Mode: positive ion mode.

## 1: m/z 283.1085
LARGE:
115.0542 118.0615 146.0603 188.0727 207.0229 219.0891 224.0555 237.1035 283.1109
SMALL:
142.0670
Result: Ranked ion formulas (unconfirmed): C13H16FN2O4+ (score 0.08, explains 68%). Neutral losses: CH2O2 to 237.1035. Fragments with one fitting formula: 115.0542 C9H7+. Retention 6.1 min.

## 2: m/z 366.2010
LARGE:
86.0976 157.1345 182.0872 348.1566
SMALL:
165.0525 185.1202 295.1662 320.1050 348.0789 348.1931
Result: Fragment formulas: 348.1931 C18H26N3O4+, 295.1662 C15H23N2O4+, 157.1345 C8H17N2O+, 86.0976 C5H12N+. Ion C18H28N3O5+, likely [M+H]+ of C18H27N3O5; structure open. (p = 0.81). Retention 6.1 min.
Ranked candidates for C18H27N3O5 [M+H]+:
  Leu-Ala-Tyr, CC(C)CC(N)C(=O)NC(C)C(=O)NC(Cc1ccc(O)cc1)C(=O)O, p=15%
  Ala-Leu-Tyr, CC(C)CC(NC(=O)C(C)N)C(=O)NC(Cc1ccc(O)cc1)C(=O)O, p=13%
  Ile-Ala-Tyr, CCC(C)C(N)C(=O)NC(C)C(=O)NC(Cc1ccc(O)cc1)C(=O)O, p=10%
  Ala-Ile-Tyr, CCC(C)C(NC(=O)C(C)N)C(=O)NC(Cc1ccc(O)cc1)C(=O)O, p=7%
  something else, p=55%

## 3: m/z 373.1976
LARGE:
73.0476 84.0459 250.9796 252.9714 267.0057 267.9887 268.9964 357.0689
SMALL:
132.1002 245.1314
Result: Unknown. Retention 6.1 min.

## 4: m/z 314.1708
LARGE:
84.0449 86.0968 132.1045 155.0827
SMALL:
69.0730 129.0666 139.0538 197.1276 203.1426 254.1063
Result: Main product ions: 197.1276 C10H17N2O2+, 155.0827 C7H11N2O2+, 139.0538 C11H7+, 129.0666 C5H9N2O2+, 86.0968 C5H12N+, 84.0449 C4H6NO+. Best ion formula, uncertain: C14H24N3O5+. (p = 0.54). Retention 6.2 min.

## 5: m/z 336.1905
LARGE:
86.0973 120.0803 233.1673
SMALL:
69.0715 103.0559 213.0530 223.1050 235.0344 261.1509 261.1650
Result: [M+H]+ of C17H25N3O4; a weak lead is Leu-Phe-Gly, CC(C)CC(N)C(=O)NC(Cc1ccccc1)C(=O)NCC(=O)O or something close to it. Class: Polypeptides. A better scan would help confirm this. (p = 0.51). Retention 6.2 min.
Ranked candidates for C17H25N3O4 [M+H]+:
  Leu-Phe-Gly, CC(C)CC(N)C(=O)NC(Cc1ccccc1)C(=O)NCC(=O)O, p=31%
  Ile-Phe-Gly, CCC(C)C(N)C(=O)NC(Cc1ccccc1)C(=O)NCC(=O)O, p=5%
  something else, p=64%

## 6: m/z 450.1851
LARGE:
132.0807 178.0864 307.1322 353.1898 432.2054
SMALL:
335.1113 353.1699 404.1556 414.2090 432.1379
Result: Neutral losses: HCl to 414.2090. Fragments with one fitting formula: 132.0807 C9H10N+. Retention 6.2 min.

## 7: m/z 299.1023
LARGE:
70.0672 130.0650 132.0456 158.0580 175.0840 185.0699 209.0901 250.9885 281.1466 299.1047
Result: Fragments with one fitting formula: 130.0650 C9H8N+. Retention 6.2 min.

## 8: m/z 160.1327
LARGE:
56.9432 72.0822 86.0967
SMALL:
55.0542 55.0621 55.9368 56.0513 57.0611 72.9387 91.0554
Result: Peaks explained: 86.0967 C5H12N+, 55.0542 C4H7+. Composition C8H18NO2+; not identified further. Retention 6.2 min.

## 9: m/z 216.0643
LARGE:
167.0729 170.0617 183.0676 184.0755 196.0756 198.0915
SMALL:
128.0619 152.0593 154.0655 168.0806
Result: No annotation. Retention 6.2 min.

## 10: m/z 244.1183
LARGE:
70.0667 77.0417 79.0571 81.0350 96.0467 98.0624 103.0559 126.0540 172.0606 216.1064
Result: No annotation. Retention 6.2 min.

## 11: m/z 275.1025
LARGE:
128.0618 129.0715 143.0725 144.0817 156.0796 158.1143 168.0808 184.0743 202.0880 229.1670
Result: Ranked ion formulas (unconfirmed): C14H15N2O4+ (score 0.69, explains 76%). The first would be C14H14N2O4 as [M+H]+. Assuming C14H15N2O4+: peaks explained: 202.0880 C12H12NO2+, 168.0808 C12H10N+, 144.0817 C10H10N+. Retention 6.2 min.

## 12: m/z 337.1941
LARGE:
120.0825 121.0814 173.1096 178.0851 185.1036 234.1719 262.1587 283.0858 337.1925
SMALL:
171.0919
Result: Unknown. Retention 6.2 min.

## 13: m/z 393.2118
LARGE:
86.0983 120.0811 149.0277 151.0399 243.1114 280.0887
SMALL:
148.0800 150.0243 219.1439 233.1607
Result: Fragments with one fitting formula: 120.0811 C8H10N+. Retention 6.2 min.

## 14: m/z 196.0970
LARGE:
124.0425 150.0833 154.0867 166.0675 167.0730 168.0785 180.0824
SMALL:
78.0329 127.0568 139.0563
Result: Composition C10H14NO3+; not identified further. A better scan would help confirm this. Much of the strong signal is not assigned to this ion. Retention 6.2 min.

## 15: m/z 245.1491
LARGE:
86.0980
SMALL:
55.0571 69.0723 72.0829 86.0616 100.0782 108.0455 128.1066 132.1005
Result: Best ion formula, uncertain: C11H21N2O4+. A better scan would help confirm this. Much of the strong signal is not assigned to this ion. Retention 6.2 min.

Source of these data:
Source given for the study: vinegar
Acquired on: Agilent 5977B,  TripleTOF5600
Material: commercial vinegar
Study: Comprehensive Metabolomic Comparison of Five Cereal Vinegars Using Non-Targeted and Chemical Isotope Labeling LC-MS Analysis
Tags: GC-MS, LC-MS
